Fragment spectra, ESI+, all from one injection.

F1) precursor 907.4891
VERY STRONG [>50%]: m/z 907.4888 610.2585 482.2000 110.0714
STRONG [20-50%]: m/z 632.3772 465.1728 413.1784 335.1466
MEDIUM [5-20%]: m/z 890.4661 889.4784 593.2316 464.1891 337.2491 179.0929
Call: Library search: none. No confident formula. Losses from the precursor: H2O to 889.4784. Small ions: 110.0714 C5H8N3+. Possible markers: 110.0714 (histidine immonium). Eluted at 5.5 min.

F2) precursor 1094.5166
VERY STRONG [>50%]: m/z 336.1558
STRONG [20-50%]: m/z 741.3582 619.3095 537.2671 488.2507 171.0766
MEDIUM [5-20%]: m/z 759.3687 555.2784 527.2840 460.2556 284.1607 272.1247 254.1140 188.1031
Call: Best ion formula, uncertain: C51H72N11O16+. Class: Carboxylic acids and derivatives. (p = 0.81). Eluted at 3.5 min.
Annotated peaks: 284.1607 = C13H22N3O4+; 254.1140 = C11H16N3O4+; 188.1031 = C7H14N3O3+; 171.0766 = C7H11N2O3+
Structure candidates for C51H71N11O16 [M+H]+, most likely first: 0.15 CC(C)CC(NC(=O)CNC(=O)C1CC(O)CN1C(=O)C(NC(=O)CNC(=O)C1CC(O)CN1C(=O)C(Cc1ccccc1)NC(=O)CN)C(C)O)C(=O)N1CC(O)CC1C(=O)NCC(=O)NC(Cc1ccccc1)C(=O)O; 0.85 not listed

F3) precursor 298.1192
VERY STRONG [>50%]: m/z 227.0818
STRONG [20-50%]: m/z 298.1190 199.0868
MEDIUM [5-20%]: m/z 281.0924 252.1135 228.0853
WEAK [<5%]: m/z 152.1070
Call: [M+H]+ of C16H15N3O3; best candidate, uncertain: Cc1nc(C(=O)NC(C)C(=O)O)cc2c1[nH]c1ccccc12. (p = 0.56). Eluted at 3.5 min.
Annotated peaks: 298.1190 = C16H16N3O3+ (precursor); 281.0924 = C16H13N2O3+ (loss of NH3); 252.1135 = C15H14N3O+ (loss of CH2O2); 227.0818 = C13H11N2O2+ (loss of C3H5NO); 199.0868 = C12H11N2O+ (loss of C4H5NO2)
Structure candidates for C16H15N3O3 [M+H]+, most likely first: 0.56 Cc1nc(C(=O)NC(C)C(=O)O)cc2c1[nH]c1ccccc12; 0.44 not listed

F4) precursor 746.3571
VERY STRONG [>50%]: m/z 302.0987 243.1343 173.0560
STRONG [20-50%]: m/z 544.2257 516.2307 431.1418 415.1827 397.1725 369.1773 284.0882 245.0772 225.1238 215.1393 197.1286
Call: Best ion formula, uncertain: C31H52N7O14+. (p = 0.56). Eluted at 2.7 min.
Annotated peaks: 544.2257 = C22H34N5O11+; 431.1418 = C16H23N4O10+; 302.0987 = C11H16N3O7+; 245.0772 = C9H13N2O6+; 243.1343 = C11H19N2O4+; 225.1238 = C11H17N2O3+; 215.1393 = C10H19N2O3+; 197.1286 = C10H17N2O2+; 173.0560 = C6H9N2O4+

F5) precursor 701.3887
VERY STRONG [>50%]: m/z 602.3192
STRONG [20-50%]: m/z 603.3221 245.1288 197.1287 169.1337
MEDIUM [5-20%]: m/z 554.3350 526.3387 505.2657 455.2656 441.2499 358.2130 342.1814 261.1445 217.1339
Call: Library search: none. Formula candidates: C38H52F3N4O5+ (score 0.28, explains 100%). Small ions: 169.1337 C9H17N2O+. Eluted at 3.4 min.

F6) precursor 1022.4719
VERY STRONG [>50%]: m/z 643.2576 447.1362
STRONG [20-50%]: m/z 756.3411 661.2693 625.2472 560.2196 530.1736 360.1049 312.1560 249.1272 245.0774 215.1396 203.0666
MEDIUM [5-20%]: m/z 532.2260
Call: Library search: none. No confident formula. Eluted at 3.5 min.

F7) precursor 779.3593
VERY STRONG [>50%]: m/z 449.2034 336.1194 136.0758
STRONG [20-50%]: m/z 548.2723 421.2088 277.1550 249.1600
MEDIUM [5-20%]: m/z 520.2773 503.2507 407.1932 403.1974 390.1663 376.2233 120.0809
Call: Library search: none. No confident formula. Small ions: 136.0758 C8H10NO+. Possible markers: 136.0758 (tyrosine immonium). Eluted at 3.0 min.

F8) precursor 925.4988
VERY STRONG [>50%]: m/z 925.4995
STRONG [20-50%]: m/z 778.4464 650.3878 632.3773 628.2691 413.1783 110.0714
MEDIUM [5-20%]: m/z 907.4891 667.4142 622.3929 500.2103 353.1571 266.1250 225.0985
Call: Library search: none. No confident formula. Losses from the precursor: H2O to 907.4891. Small ions: 110.0714 C5H8N3+. Possible markers: 110.0714 (histidine immonium). Eluted at 5.4 min.

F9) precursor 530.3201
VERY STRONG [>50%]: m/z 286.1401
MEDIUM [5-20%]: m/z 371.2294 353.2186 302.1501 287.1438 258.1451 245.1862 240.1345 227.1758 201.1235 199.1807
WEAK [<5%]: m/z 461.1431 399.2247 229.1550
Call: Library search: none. Formula candidates: C27H45N3NaO6+ (score 0.11, explains 97%). Eluted at 3.3 min.

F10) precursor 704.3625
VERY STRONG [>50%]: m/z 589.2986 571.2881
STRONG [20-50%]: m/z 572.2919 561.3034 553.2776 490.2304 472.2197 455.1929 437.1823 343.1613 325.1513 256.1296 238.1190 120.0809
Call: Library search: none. No confident formula. Eluted at 2.9 min.

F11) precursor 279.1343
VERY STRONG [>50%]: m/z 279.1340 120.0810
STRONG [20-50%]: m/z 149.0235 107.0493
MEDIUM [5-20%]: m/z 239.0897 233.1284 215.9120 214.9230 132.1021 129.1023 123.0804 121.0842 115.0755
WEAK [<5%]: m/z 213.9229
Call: Best ion formula, uncertain: C14H19N2O4+. Class: Carboxylic acids and derivatives. (p = 0.52). Eluted at 2.9 min.
Annotated peaks: 279.1340 = C14H19N2O4+ (precursor); 233.1284 = C13H17N2O2+ (loss of CH2O2); 149.0235 = C8H5O3+; 132.1021 = C6H14NO2+; 123.0804 = C8H11O+; 115.0755 = C6H11O2+; 107.0493 = C7H7O+

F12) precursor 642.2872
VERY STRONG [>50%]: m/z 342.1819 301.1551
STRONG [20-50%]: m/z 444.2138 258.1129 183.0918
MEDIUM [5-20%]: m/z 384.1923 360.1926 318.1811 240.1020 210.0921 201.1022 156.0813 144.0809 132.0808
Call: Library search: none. No confident formula. Losses from the precursor: C12H20O10 to 318.1811. Small ions: 156.0813 C11H10N+, 144.0809 C10H10N+, 132.0808 C9H10N+. Eluted at 3.7 min.

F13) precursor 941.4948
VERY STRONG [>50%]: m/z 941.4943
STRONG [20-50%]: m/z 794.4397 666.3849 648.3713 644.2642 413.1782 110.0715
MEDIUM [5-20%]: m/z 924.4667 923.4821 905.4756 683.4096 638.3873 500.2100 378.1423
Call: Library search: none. No confident formula. Losses from the precursor: NH3 to 924.4667, 2 H2O to 905.4756. Small ions: 110.0715 C5H8N3+. Possible markers: 110.0715 (histidine immonium). Eluted at 5.3 min.

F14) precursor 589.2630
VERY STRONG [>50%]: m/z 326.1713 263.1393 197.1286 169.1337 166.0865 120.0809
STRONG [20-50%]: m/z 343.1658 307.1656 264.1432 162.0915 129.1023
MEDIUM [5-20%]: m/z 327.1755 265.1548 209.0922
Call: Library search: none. No confident formula. Small ions: 169.1337 C9H17N2O+. Eluted at 3.0 min.

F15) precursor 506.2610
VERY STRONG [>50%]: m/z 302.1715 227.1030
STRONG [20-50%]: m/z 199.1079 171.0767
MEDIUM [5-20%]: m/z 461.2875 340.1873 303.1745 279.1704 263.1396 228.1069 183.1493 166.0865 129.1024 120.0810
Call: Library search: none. Formula candidates: C24H36N5O7+ (score 0.24, explains 92%). Small ions: 171.0767 C7H11N2O3+. Eluted at 3.1 min.

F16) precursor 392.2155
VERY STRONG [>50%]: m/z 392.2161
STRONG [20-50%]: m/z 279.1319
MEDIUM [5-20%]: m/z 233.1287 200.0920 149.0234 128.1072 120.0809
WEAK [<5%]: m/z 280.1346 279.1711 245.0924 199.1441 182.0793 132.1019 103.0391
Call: C18H31N3NaO5+; most likely C18H31N3O5 as [M+Na]+. No structure assigned. (p = 0.88). Eluted at 3.4 min.
Annotated peaks: 392.2161 = C18H31N3NaO5+ (precursor); 279.1711 = C15H23N2O3+; 279.1319 = C12H20N2NaO4+; 233.1287 = C13H17N2O2+; 200.0920 = C9H14NO4+; 199.1441 = C10H19N2O2+; 182.0793 = C7H13NNaO3+; 149.0234 = C8H5O3+; 132.1019 = C6H14NO2+; 128.1072 = C7H14NO+; 103.0391 = C4H7O3+

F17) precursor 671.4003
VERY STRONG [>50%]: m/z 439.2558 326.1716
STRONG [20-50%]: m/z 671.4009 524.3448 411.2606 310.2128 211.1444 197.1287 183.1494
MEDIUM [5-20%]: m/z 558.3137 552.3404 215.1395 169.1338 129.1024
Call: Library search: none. No confident formula. Small ions: 169.1338 C9H17N2O+. Eluted at 2.8 min.

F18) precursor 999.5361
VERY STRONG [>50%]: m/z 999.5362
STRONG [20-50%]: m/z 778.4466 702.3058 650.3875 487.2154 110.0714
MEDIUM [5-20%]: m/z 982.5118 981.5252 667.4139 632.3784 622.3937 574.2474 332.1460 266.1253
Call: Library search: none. No confident formula. Losses from the precursor: NH3 to 982.5118, H2O to 981.5252. Small ions: 110.0714 C5H8N3+. Possible markers: 110.0714 (histidine immonium). Eluted at 5.3 min.

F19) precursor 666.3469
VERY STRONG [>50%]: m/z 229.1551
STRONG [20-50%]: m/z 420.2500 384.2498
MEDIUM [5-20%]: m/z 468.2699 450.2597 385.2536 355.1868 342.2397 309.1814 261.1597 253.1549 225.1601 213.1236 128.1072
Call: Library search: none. No confident formula. Small ions: 128.1072 C7H14NO+. Eluted at 2.9 min.

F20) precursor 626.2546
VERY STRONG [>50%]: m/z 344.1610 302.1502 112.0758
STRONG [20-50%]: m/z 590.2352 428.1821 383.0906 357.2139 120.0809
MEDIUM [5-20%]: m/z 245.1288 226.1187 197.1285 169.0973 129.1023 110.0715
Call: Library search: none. No confident formula. Losses from the precursor: 2 H2O to 590.2352, C12H20O10 to 302.1502. Small ions: 169.0973 C8H13N2O2+, 112.0758 C6H10NO+, 110.0715 C5H8N3+. Possible markers: 110.0715 (histidine immonium). Eluted at 2.8 min.

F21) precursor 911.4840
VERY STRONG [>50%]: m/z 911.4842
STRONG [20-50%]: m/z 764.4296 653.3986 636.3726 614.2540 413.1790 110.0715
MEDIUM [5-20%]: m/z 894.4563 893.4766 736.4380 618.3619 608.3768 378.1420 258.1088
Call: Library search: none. No confident formula. Losses from the precursor: NH3 to 894.4563, H2O to 893.4766. Small ions: 110.0715 C5H8N3+. Possible markers: 110.0715 (histidine immonium). Eluted at 5.3 min.

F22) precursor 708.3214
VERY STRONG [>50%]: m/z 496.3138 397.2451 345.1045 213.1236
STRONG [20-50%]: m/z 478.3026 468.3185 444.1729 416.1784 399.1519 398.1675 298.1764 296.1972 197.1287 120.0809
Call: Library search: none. No confident formula. Eluted at 2.9 min.

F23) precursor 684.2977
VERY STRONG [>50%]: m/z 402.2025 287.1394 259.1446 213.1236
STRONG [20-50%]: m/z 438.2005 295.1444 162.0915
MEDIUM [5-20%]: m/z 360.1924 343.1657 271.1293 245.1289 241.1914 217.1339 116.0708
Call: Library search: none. Formula candidates: C31H46N3O14+ (score 0.24, explains 100%). Losses from the precursor: C12H20O10 to 360.1924. Small ions: 116.0708 C5H10NO2+. Eluted at 2.8 min.

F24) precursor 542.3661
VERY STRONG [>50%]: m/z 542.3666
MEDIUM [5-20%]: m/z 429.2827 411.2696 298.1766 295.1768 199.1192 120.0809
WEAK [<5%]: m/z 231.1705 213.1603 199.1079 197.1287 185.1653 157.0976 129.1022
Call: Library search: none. No confident formula. Small ions: 157.0976 C7H13N2O2+. Eluted at 3.2 min.

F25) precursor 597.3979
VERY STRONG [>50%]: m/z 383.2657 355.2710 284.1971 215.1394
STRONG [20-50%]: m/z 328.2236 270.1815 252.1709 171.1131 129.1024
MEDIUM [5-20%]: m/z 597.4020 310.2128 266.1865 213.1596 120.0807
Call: Best ion formula, uncertain: C29H53N6O7+. (p = 0.54). Eluted at 3.0 min.
Annotated peaks: 597.4020 = C29H53N6O7+ (precursor); 383.2657 = C19H35N4O4+; 355.2710 = C18H35N4O3+; 328.2236 = C16H30N3O4+; 310.2128 = C16H28N3O3+; 284.1971 = C14H26N3O3+; 270.1815 = C13H24N3O3+; 266.1865 = C14H24N3O2+; 252.1709 = C13H22N3O2+; 215.1394 = C10H19N2O3+; 213.1596 = C11H21N2O2+; 171.1131 = C8H15N2O2+

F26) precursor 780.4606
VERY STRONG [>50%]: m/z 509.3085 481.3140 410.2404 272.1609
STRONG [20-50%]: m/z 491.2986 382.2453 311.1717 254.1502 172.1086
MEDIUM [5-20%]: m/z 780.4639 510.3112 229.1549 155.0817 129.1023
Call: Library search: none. No confident formula. Small ions: 155.0817 C7H11N2O2+. Eluted at 3.1 min.

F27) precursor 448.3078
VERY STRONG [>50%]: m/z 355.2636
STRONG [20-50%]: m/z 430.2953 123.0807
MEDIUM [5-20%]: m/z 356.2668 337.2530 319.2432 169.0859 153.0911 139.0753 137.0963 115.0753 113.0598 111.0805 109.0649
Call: Best ion formula, uncertain: C26H42NO5+. (p = 0.67). Eluted at 5.4 min.
Annotated peaks: 430.2953 = C26H40NO4+ (loss of H2O); 355.2636 = C24H35O2+ (loss of C2H7NO3); 337.2530 = C24H33O+; 319.2432 = C24H31+; 169.0859 = C9H13O3+; 153.0911 = C9H13O2+; 139.0753 = C8H11O2+; 137.0963 = C9H13O+; 123.0807 = C8H11O+; 115.0753 = C6H11O2+; 113.0598 = C6H9O2+; 111.0805 = C7H11O+; 109.0649 = C7H9O+

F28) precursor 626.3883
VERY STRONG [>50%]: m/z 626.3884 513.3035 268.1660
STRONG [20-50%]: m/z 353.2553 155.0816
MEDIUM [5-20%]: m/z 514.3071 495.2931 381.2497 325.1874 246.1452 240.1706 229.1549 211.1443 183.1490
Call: Best ion formula, uncertain: C29H52N7O8+. (p = 0.59). Eluted at 3.4 min.
Annotated peaks: 626.3884 = C29H52N7O8+ (precursor); 513.3035 = C23H41N6O7+; 495.2931 = C23H39N6O6+; 353.2553 = C18H33N4O3+; 268.1660 = C13H22N3O3+; 246.1452 = C10H20N3O4+; 240.1706 = C12H22N3O2+; 229.1549 = C11H21N2O3+; 211.1443 = C11H19N2O2+; 183.1490 = C10H19N2O+; 155.0816 = C7H11N2O2+
Structure candidates for C29H51N7O8 [M+H]+, most likely first: 0.13 CCC(C)C(NC(=O)CNC(=O)C(CC(C)C)NC(=O)C1CCCN1)C(=O)NC(C(=O)NCC(=O)NCC(=O)O)C(C)CC; 0.06 CC(C)CC(N)C(=O)N1CCCC1C(=O)NC(C(=O)NC(C)C(=O)NC(C)C(=O)NCC(=O)NC(C(=O)O)C(C)C)C(C)C; 0.81 not listed

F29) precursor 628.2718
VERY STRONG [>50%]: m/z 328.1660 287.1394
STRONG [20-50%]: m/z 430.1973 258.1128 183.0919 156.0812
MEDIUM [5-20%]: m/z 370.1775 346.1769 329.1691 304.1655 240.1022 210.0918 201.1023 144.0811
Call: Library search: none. No confident formula. Losses from the precursor: C12H20O10 to 304.1655. Small ions: 156.0812 C11H10N+, 144.0811 C10H10N+. Eluted at 3.1 min.

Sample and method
Source: Bacillus sp. OK838
Acquired on: Q Exactive
Study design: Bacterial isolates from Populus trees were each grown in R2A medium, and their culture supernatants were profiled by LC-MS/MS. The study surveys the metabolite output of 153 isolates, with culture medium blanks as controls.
Sample metadata: medium: R2A; material: culture supernatant; extract: methanol-water (1:1); method: C18 reverse phase, positive mode, Q Exactive; strain: Bacillus sp. OK838
Dataset: Populus trees 153 microbial isolates
Keywords: Populus tree, Plant-microbiome
